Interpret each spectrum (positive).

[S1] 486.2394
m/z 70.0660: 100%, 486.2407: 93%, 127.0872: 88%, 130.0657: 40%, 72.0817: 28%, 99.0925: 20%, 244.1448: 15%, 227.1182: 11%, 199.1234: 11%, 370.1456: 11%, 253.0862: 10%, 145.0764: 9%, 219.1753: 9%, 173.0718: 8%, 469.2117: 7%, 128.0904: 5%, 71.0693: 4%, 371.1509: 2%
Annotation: Low-mass fragments fit 145.0764 C9H9N2+, 130.0657 C9H8N+, 127.0872 C6H11N2O+, 99.0925 C5H11N2+, 70.0660 C4H8N+. Commonly read as 130.0657 (indole methylene), 70.0660 (proline immonium), though other structures fit. Formula: undetermined. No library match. Eluted at 14.1 min.

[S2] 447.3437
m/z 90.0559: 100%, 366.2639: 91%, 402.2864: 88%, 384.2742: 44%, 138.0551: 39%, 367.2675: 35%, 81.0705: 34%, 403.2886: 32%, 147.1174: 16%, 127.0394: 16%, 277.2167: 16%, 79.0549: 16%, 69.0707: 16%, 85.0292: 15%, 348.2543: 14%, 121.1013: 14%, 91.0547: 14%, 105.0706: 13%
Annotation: Mass differences fit C2H7N to 402.2864. Low-mass fragments fit 147.1174 C11H15+, 127.0394 C6H7O3+, 105.0706 C8H9+, 91.0547 C7H7+, 90.0559 C3H8NO2+, 85.0292 C4H5O2+, 81.0705 C6H9+, 79.0549 C6H7+, 69.0707 C5H9+. Formula: undetermined. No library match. Eluted at 14.1 min.

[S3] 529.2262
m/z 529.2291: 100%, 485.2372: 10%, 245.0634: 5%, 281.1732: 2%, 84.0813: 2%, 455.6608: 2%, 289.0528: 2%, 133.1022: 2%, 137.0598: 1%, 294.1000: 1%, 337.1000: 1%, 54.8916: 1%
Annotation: Mass differences fit CO2 to 485.2372. Low-mass fragments fit 133.1022 C10H13+, 84.0813 C5H10N+. Commonly read as 84.0813 (lysine or pipecolate immonium), though other structures fit. Formula: undetermined. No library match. Eluted at 14.1 min.

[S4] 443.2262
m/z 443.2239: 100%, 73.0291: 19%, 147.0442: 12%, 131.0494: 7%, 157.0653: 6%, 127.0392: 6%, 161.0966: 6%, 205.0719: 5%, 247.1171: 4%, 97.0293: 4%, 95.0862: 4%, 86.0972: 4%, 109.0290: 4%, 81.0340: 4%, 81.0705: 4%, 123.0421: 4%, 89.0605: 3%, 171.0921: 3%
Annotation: Low-mass fragments fit 161.0966 C11H13O+, 157.0653 C11H9O+, 131.0494 C9H7O+, 109.0290 C6H5O2+, 97.0293 C5H5O2+, 95.0862 C7H11+, 89.0605 C4H9O2+, 86.0972 C5H12N+, 81.0705 C6H9+, 81.0340 C5H5O+, 73.0291 C3H5O2+. Commonly read as 89.0605 (polyethylene glycol unit), 86.0972 (leucine or isoleucine immonium), though other structures fit. Formula: undetermined. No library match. Eluted at 14.1 min.

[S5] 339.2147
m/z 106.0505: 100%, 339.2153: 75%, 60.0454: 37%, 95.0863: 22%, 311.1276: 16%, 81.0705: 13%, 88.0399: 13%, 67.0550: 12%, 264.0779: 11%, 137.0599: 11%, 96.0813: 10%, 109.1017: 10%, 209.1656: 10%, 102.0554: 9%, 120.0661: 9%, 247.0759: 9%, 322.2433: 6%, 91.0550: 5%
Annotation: Low-mass fragments fit 120.0661 C4H10NO3+, 109.1017 C8H13+, 106.0505 C3H8NO3+, 102.0554 C4H8NO2+, 96.0813 C6H10N+, 95.0863 C7H11+, 91.0550 C7H7+, 88.0399 C3H6NO2+, 81.0705 C6H9+, 67.0550 C5H7+. Formula: undetermined. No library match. Eluted at 14.1 min.

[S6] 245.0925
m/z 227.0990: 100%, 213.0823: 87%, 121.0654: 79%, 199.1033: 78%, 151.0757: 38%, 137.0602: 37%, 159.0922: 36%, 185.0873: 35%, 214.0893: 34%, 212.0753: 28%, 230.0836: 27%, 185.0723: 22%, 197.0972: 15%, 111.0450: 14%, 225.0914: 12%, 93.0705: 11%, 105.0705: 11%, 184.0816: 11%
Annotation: The ion is C13H13N2O3+. A better scan would help confirm this. Eluted at 14.1 min.

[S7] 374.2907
m/z 275.2014: 100% (C18H27O2+), 374.2919: 99% (precursor), 311.2226: 98% (C18H31O4+), 293.2103: 49%, 81.0704: 27% (C6H9+), 95.0862: 25% (C7H11+), 93.0707: 23% (C7H9+), 107.0859: 23% (C8H11+), 79.0549: 15% (C6H7+), 312.2255: 14%, 276.2046: 14%, 120.0661: 13% (C4H10NO3+), 119.0861: 13% (C9H11+), 167.0704: 13% (C9H11O3+), 105.0703: 13% (C8H9+), 121.1017: 11% (C9H13+), 107.0498: 11% (C7H7O+), 91.0552: 11% (C7H7+)
Annotation: Ion formula probably C20H40NO5+. Estimated probability 0.82. Eluted at 14.1 min.

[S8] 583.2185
m/z 153.0551: 100% (C8H9O3+), 357.1345: 52% (C20H21O6+), 325.1082: 44% (C19H17O5+), 151.0396: 36% (C8H7O3+), 111.0447: 30% (C6H7O2+), 339.1238: 30% (C20H19O5+), 125.0603: 23% (C7H9O2+), 121.0290: 15% (C7H5O2+), 110.0368: 15% (C6H6O2+•), 358.1386: 11%, 326.1128: 9%, 65.0395: 9% (C5H5+), 253.0867: 9% (C16H13O3+), 247.0977: 9% (C14H15O4+), 297.1132: 8% (C18H17O4+), 387.1455: 8% (C21H23O7+), 154.0584: 7%, 340.1270: 7%
Annotation: Ion formula probably C31H35O11+. Estimated probability 0.81. Eluted at 14.1 min.

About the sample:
Organism: Cyrtopodium glutiniferum
MS platform: Q Exactive Plus
Preparation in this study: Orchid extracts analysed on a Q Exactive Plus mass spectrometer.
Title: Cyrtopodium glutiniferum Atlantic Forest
